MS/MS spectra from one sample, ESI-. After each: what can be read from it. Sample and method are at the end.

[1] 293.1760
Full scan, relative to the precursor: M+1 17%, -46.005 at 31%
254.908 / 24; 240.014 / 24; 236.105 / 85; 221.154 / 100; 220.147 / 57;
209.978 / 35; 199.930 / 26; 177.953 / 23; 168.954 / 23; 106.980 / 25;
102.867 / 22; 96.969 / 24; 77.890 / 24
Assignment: Composition C17H25O4-; not identified further. This scan alone may not settle the call. Much of the strong signal is not assigned to this ion. It comes off at 18.1 min. Energy setting: 35.

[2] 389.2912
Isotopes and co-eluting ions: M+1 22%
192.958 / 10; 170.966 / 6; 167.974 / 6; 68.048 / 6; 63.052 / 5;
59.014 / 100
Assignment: Tentative composition C21H41O6-. (p = 0.84). It comes off at 18.1 min. Energy setting: 35.
Fragment ions: m/z 59.014 C2H3O2-

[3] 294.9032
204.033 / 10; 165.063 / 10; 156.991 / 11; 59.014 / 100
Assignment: Reads as salt cluster ion (C4H6O8ClK2-). This scan alone may not settle the call. (p = 0.95). It comes off at 18.1 min. Energy setting: 35.

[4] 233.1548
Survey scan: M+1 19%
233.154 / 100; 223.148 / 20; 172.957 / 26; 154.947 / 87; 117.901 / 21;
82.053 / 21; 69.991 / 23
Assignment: Tentative composition C15H21O2-. Much of the strong signal is not assigned to this ion. It comes off at 18.2 min. Energy setting: 35.

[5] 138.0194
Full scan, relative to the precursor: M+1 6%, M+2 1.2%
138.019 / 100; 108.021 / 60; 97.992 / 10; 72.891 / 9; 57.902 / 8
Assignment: Likely formula C6H5NO3 ([M-H]-, ion C6H4NO3-). It comes off at 18.2 min. Energy setting: 35.

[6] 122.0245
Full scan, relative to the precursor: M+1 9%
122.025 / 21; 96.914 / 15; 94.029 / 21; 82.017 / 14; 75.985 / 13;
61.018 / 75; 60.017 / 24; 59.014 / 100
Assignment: Likely formula C6H5NO2 ([M-H]-, ion C6H4NO2-). It comes off at 18.2 min. Energy setting: 35.

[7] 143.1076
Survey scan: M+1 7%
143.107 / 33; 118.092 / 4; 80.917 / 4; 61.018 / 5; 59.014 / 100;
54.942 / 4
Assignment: Likely formula C8H16O2 ([M-H]-, ion C8H15O2-). (p = 0.85). It comes off at 18.2 min. Energy setting: 35.
Fragment ions: m/z 59.014 C2H3O2- (loss of C6H12); m/z 143.107 precursor
Structure candidates for C8H16O2 [M-H]-, most likely first: octanoate, CCCCCCCC(=O)O: 27%; Hexyl acetate, CCCCCCOC(C)=O: 6%; other: 67%

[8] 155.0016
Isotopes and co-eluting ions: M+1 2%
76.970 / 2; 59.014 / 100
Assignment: Tentative composition C3H7O5S-. The call may need more than this one scan. (p = 0.84). It comes off at 18.2 min. Energy setting: 35.
Fragment ions: m/z 59.014 C2H3O2- (loss of CH4O3S)
Structure candidates for C3H8O5S [M-H]-, most likely first: LLQ, O=S(=O)(O)CC(O)CO: 45%; 2,2-dihydroxypropane-1-sulfonic acid, CC(O)(O)CS(=O)(=O)O: 3%; other: 52%

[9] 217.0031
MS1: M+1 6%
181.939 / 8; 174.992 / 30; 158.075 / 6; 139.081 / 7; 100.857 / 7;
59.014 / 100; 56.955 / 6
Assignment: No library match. Tentative formulas, best first: C4H11O6P2- (score 0.20, explains 55%); C5H5N4O4S- (score 0.09, explains 55%). Neutral losses: C2H2O to 174.992. It comes off at 18.2 min. Energy setting: 35.

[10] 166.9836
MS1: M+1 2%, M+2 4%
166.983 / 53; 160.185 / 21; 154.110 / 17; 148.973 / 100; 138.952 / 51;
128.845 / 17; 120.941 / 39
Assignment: Reads as inorganic or metal-containing ion. This scan alone may not settle the call. (p = 0.78). It comes off at 18.2 min. Energy setting: 35.

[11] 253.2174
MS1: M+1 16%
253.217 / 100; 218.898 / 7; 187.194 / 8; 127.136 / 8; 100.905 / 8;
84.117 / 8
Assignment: Tentative composition C16H29O2-. It comes off at 18.2 min. Energy setting: 35.

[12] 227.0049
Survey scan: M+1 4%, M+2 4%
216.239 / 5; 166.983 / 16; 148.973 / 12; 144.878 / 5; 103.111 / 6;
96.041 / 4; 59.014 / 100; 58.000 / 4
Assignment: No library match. No formula scored well. Neutral losses: C2H4O2 to 166.983. It comes off at 18.2 min. Energy setting: 35.

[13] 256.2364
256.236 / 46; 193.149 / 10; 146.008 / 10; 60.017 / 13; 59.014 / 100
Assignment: Composition C16H31O2-; not identified further. The selected precursor is its M+1 isotope peak. (p = 0.98). It comes off at 18.2 min. Energy setting: 35.

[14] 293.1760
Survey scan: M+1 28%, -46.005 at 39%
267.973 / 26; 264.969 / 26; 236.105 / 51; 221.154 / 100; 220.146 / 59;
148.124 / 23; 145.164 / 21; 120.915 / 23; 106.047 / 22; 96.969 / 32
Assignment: Composition C17H25O4-; not identified further. This scan alone may not settle the call. (p = 0.96). It comes off at 18.2 min. Energy setting: 35.
Fragment ions: m/z 220.146 C14H20O2-•; m/z 221.154 C14H21O2- (loss of C3H4O2); m/z 236.105 C13H16O4-•

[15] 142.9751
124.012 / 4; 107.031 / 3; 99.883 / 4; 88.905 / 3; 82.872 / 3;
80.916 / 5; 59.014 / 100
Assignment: Tentative composition C2H4ClO5-. This ion alone may not settle the call. (p = 0.81) The spectrum may be mixed. It comes off at 18.2 min. Energy setting: 35.

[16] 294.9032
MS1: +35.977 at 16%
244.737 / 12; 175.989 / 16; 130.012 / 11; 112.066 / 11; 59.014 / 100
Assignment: Reads as salt cluster ion (C4H6O8ClK2-). This scan alone may not settle the call. (p = 0.95). It comes off at 18.2 min. Energy setting: 35.

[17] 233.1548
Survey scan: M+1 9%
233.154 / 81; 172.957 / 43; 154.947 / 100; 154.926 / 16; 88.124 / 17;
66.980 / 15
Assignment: Tentative composition C15H21O2-. This scan alone may not settle the call. Much of the strong signal is not assigned to this ion. It comes off at 18.2 min. Energy setting: 35.

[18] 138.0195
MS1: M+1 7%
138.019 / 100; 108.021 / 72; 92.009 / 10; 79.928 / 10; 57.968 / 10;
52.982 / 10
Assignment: Likely formula C6H5NO3 ([M-H]-, ion C6H4NO3-). It comes off at 18.3 min. Energy setting: 35.

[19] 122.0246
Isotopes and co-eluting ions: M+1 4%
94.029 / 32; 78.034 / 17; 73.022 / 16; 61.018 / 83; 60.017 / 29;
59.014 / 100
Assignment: Likely formula C6H5NO2 ([M-H]-, ion C6H4NO2-). It comes off at 18.3 min. Energy setting: 35.

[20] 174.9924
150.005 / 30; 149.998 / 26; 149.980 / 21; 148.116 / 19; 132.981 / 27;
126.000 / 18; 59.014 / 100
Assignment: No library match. No formula scored well. Neutral losses: C2H2O to 132.981. It comes off at 18.3 min. Energy setting: 35.

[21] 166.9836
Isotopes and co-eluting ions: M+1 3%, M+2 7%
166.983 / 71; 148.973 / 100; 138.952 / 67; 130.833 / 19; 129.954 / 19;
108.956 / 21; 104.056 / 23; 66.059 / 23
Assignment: Reads as inorganic or metal-containing ion. This scan alone may not settle the call. (p = 0.78). It comes off at 18.3 min. Energy setting: 35.

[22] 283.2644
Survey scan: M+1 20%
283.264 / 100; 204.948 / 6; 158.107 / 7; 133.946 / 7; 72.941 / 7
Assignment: Tentative composition C18H35O2-. It comes off at 18.3 min. Energy setting: 35.

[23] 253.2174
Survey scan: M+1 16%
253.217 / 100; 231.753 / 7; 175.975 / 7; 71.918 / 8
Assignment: Tentative composition C16H29O2-. It comes off at 18.3 min. Energy setting: 35.

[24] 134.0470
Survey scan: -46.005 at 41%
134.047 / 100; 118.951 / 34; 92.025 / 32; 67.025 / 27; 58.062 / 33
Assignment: Tentative composition C5H4N5-. It comes off at 18.3 min. Energy setting: 35.

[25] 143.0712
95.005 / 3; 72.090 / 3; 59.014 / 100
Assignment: Likely formula C7H12O3 ([M-H]-, ion C7H11O3-). (p = 0.89) The spectrum may be mixed. It comes off at 18.3 min. Energy setting: 35.
Fragment ions: m/z 59.014 C2H3O2- (loss of C5H8O)

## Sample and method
Source: Vibrio cholerae
MS platform: Thermo Fusion Orbitrap
Study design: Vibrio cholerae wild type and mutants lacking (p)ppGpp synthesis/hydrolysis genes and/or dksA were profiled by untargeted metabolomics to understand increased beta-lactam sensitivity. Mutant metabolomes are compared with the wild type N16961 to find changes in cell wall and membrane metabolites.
Run details: method: hilic neg; material: bacterial cells; strain: N16961 background; factor: mutanat; sample source: Bacterial origin
Data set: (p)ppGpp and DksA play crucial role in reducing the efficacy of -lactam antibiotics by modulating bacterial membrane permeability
